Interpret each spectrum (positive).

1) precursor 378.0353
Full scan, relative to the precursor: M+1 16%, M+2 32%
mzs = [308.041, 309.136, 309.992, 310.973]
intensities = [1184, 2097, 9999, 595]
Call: Reads as inorganic or metal-containing ion. A better scan would help confirm this. RT 7.4 min. Energy setting: 35.

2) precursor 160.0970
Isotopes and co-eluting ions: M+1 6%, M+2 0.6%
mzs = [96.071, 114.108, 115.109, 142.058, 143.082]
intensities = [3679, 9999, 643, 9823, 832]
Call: Tentative composition C7H14NO3+. A better scan would help confirm this. Some main peaks are unassigned, so the spectrum may be mixed. RT 7.4 min. Energy setting: 35.

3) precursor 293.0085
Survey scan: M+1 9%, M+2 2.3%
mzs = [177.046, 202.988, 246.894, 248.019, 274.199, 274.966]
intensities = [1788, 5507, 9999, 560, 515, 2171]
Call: Reads as inorganic or metal-containing ion. A better scan would help confirm this. RT 7.4 min. Energy setting: 35.

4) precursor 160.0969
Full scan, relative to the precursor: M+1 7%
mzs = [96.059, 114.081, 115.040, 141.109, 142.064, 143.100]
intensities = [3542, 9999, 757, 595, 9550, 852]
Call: Tentative composition C7H14NO3+. A better scan would help confirm this. Some main peaks are unassigned, so the spectrum may be mixed. RT 7.4 min. Energy setting: 35.

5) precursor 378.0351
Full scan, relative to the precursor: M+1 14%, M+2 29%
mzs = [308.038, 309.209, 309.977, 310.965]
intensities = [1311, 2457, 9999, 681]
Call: Reads as inorganic or metal-containing ion. A better scan would help confirm this. RT 7.4 min. Energy setting: 35.

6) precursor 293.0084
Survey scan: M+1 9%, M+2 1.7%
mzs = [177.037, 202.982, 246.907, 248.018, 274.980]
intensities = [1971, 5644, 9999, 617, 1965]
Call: Reads as inorganic or metal-containing ion. A better scan would help confirm this. RT 7.4 min. Energy setting: 35.

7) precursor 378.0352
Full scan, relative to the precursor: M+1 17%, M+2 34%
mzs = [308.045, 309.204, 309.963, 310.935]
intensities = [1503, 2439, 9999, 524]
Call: Reads as inorganic or metal-containing ion. A better scan would help confirm this. RT 7.5 min. Energy setting: 35.

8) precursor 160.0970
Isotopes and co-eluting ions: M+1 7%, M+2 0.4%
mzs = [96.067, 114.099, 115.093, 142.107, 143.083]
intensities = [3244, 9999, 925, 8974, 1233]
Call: Tentative composition C7H14NO3+. A better scan would help confirm this. Some main peaks are unassigned, so the spectrum may be mixed. RT 7.5 min. Energy setting: 35.

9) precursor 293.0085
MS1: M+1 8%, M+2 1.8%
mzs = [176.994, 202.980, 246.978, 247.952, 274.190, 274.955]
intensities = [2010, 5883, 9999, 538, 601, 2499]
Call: Reads as inorganic or metal-containing ion. RT 7.5 min. Energy setting: 35.

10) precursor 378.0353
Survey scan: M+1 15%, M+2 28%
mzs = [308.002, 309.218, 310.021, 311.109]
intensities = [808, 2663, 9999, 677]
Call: Reads as inorganic or metal-containing ion. A better scan would help confirm this. RT 7.5 min. Energy setting: 35.

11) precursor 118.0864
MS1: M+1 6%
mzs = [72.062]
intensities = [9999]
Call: Tentative composition C5H12NO2+. A better scan would help confirm this. Some main peaks are unassigned, so the spectrum may be mixed. RT 7.5 min. Energy setting: 35.

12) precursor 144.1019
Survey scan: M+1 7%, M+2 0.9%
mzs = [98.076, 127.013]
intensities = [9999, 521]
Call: Tentative composition C7H14NO2+. Some main peaks are unassigned, so the spectrum may be mixed. RT 7.5 min. Energy setting: 35.

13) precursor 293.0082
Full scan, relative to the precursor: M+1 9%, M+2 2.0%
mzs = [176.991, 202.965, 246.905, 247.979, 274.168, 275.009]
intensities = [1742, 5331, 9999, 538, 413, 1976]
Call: Reads as inorganic or metal-containing ion. A better scan would help confirm this. RT 7.5 min. Energy setting: 35.

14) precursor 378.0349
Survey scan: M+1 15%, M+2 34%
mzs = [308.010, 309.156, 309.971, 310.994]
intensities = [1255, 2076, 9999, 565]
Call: Reads as inorganic or metal-containing ion. RT 7.5 min. Energy setting: 35.

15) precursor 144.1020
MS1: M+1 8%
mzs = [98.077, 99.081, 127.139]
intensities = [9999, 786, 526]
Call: Tentative composition C7H14NO2+. Some main peaks are unassigned, so the spectrum may be mixed. RT 7.5 min. Energy setting: 35.

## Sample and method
Listed for the study as a whole: Jatropha curcas, blank sample
Acquired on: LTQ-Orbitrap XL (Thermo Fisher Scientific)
This injection: tissue: fruit; organism: Jatropha curcas; dev stage: stage 1 (female flower-buds); isolate: KDRI2022_SE15_JC0001
Study: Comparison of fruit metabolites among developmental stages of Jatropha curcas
